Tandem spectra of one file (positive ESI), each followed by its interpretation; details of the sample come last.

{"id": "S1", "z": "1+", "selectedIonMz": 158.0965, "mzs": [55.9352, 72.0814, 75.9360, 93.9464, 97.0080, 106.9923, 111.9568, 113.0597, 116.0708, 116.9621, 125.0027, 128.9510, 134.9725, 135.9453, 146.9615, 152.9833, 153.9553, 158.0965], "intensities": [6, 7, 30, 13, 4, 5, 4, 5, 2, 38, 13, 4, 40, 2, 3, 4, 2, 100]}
Formula: undetermined. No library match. It comes off at 15.3 min.

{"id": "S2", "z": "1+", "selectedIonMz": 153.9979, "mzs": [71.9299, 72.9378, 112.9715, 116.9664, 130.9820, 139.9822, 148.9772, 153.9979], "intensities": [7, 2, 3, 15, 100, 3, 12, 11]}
Likely inorganic or metal-containing ion. It comes off at 15.7 min.

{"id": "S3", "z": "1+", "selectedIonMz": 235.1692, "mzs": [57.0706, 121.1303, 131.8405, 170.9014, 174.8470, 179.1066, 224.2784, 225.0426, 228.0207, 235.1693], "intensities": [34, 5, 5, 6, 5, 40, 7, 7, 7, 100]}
Tentatively 3,5-Ditert-butyl-4-hydroxybenzaldehyde, CC(C)(C)c1cc(C=O)cc(C(C)(C)C)c1O (C15H22O2, [M+H]+). It comes off at 16.5 min.
Peak formulas, by exact mass: 235.1693 C15H23O2+ precursor | 179.1066 C11H15O2+ (C4H8 lost) | 57.0706 C4H9+ (C11H14O2 lost)
Chance of each structure for C15H22O2 [M+H]+: 55% 3,5-Ditert-butyl-4-hydroxybenzaldehyde, CC(C)(C)c1cc(C=O)cc(C(C)(C)C)c1O | 10% 3,5-Di-tert-butylsalicylaldehyde, CC(C)(C)c1cc(C=O)c(O)c(C(C)(C)C)c1 | 35% not listed

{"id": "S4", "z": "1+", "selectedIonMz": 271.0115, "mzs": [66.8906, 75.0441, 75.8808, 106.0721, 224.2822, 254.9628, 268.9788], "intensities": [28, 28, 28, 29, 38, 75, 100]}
Likely inorganic or metal-containing ion. It comes off at 17.4 min.

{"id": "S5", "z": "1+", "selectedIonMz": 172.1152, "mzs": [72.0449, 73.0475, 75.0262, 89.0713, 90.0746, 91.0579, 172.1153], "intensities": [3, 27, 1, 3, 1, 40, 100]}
Formula: undetermined. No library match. It comes off at 17.6 min.

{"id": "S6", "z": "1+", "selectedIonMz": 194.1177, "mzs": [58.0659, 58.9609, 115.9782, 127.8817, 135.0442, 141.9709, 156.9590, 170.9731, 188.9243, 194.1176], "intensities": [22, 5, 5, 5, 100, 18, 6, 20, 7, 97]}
Best ion formula, uncertain: C11H16NO2+. The call may need more than this one scan. It comes off at 15.7 min.
Peak formulas, by exact mass: 194.1176 C11H16NO2+ precursor | 135.0442 C8H7O2+ (C3H9N lost) | 58.0659 C3H8N+ (C8H8O2 lost)
Chance of each structure for C11H15NO2 [M+H]+: 21% Butyl 4-aminobenzoate, CCCCOC(=O)c1ccc(N)cc1 | 5% pentyl pyridine-4-carboxylate, CCCCCOC(=O)c1ccncc1 | 74% not listed

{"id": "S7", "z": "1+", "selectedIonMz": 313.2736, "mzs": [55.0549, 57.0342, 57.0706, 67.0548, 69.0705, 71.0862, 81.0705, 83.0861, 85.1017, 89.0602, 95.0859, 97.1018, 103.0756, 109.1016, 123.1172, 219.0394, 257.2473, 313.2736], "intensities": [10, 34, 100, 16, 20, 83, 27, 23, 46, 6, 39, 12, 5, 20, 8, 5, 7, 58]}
Probably MG 16:0, C19H38O4, as [M+H-H2O]+. It comes off at 15.0 min.
Peak formulas, by exact mass: 313.2736 C19H37O3+ precursor | 123.1172 C9H15+ (C10H22O3 lost) | 109.1016 C8H13+ | 103.0756 C5H11O2+ | 97.1018 C7H13+ | 95.0859 C7H11+ | 85.1017 C6H13+ | 83.0861 C6H11+ | 81.0705 C6H9+ | 71.0862 C5H11+ | 69.0705 C5H9+ | 67.0548 C5H7+ | 57.0706 C4H9+ | 57.0342 C3H5O+ | 55.0549 C4H7+

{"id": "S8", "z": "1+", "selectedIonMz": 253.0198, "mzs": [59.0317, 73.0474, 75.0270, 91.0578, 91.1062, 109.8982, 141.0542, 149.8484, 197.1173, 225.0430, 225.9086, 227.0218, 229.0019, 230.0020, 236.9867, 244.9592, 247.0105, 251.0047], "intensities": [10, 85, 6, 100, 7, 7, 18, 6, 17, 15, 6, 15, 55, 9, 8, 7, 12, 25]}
Reads as iron adduct ion (FeC7H17O4S+). It comes off at 16.5 min.

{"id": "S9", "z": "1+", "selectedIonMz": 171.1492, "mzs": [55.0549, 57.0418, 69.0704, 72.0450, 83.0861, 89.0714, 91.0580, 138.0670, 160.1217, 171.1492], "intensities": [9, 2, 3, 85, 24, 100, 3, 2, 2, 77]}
Likely formula C9H18N2O ([M+H]+, ion C9H19N2O+). It comes off at 16.8 min.
Peak formulas, by exact mass: 171.1492 C9H19N2O+ precursor | 89.0714 C3H9N2O+ (C6H10 lost) | 83.0861 C6H11+ (C3H8N2O lost) | 72.0450 C3H6NO+ (C6H13N lost) | 55.0549 C4H7+ (C5H12N2O lost)
Chance of each structure for C9H18N2O [M+H]+: 28% 3-Cyclohexyl-1,1-dimethylurea, CN(C)C(=O)NC1CCCCC1 | 72% not listed

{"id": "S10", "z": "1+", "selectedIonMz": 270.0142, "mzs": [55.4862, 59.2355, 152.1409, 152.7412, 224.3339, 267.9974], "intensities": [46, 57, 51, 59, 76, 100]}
Likely siloxane background ion. A better scan would help confirm this. It comes off at 16.9 min.

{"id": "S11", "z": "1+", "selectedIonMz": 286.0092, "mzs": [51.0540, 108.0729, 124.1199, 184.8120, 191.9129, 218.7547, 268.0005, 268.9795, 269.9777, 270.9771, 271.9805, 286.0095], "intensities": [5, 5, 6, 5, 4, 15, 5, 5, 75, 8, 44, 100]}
Likely inorganic or metal-containing ion. A better scan would help confirm this. It comes off at 17.6 min.

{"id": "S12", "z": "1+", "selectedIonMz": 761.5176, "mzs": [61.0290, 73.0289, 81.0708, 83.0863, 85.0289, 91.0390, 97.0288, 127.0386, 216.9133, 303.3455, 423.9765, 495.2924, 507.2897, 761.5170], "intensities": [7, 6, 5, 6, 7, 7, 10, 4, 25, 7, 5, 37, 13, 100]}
By mass alone: 97.0288 C5H5O2+, 91.0390 C3H7O3+, 85.0289 C4H5O2+, 73.0289 C3H5O2+, 61.0290 C2H5O2+. Formula: undetermined. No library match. It comes off at 15.1 min.

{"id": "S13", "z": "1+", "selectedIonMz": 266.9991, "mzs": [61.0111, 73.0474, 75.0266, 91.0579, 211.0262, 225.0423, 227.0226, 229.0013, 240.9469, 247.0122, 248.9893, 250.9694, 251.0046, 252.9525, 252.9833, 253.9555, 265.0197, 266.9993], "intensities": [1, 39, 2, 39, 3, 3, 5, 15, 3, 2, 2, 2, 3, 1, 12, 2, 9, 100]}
Likely metal adduct ion. It comes off at 16.9 min.

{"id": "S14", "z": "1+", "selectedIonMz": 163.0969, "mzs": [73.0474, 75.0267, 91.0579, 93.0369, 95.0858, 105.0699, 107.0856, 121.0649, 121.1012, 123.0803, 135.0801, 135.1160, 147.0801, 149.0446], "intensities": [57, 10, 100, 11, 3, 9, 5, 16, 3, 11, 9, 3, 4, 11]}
Formula: undetermined. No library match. It comes off at 17.9 min.

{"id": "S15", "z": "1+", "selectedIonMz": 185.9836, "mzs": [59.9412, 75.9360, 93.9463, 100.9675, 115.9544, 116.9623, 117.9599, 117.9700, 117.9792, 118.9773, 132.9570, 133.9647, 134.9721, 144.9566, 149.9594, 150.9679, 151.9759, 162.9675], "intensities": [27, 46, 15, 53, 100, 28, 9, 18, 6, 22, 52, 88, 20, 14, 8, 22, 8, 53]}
Likely inorganic or metal-containing ion. It comes off at 15.3 min.

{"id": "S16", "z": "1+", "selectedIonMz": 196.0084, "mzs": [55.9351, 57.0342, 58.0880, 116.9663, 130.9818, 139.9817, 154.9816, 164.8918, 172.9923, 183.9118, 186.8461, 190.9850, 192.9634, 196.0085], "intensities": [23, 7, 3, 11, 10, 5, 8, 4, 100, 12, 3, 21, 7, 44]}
Likely inorganic or metal-containing ion. It comes off at 15.9 min.

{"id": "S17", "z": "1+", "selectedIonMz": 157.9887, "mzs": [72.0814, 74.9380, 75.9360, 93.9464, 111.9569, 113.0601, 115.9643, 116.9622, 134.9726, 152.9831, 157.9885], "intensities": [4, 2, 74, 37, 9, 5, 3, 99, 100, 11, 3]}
Likely inorganic or metal-containing ion. It comes off at 15.3 min.

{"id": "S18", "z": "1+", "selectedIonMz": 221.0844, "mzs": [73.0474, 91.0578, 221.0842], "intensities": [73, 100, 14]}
Likely metal adduct ion. It comes off at 17.2 min.

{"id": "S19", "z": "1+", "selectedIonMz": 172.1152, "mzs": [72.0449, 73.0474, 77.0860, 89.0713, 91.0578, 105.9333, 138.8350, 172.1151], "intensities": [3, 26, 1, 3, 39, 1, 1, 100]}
Formula: undetermined. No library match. It comes off at 17.1 min.

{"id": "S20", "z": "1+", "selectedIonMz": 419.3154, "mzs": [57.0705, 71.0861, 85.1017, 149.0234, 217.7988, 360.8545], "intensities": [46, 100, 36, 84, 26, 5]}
Formula candidates: C26H43O4+, score 0.90. The first would be C26H42O4 as [M+H]+. Under C26H43O4+: fragments: 149.0234 C8H5O3+, 85.1017 C6H13+, 71.0861 C5H11+, 57.0705 C4H9+. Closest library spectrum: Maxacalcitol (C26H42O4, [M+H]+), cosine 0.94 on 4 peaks; too weak to name it. It comes off at 15.1 min.

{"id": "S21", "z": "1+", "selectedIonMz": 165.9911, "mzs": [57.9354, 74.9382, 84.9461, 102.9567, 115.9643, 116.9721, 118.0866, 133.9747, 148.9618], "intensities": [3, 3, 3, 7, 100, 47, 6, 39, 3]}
Likely inorganic or metal-containing ion. It comes off at 15.3 min.

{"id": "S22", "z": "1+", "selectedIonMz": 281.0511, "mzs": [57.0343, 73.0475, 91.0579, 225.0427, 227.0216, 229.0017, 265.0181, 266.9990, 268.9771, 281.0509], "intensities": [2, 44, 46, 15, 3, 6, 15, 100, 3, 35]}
Likely siloxane background ion. It comes off at 17.5 min.

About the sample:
Species: Trichormus variabilis ATCC 29413
Instrument: Q Exactive HF
Sample metadata: method: C18 reverse phase, positive ESI, Q Exactive HF
Data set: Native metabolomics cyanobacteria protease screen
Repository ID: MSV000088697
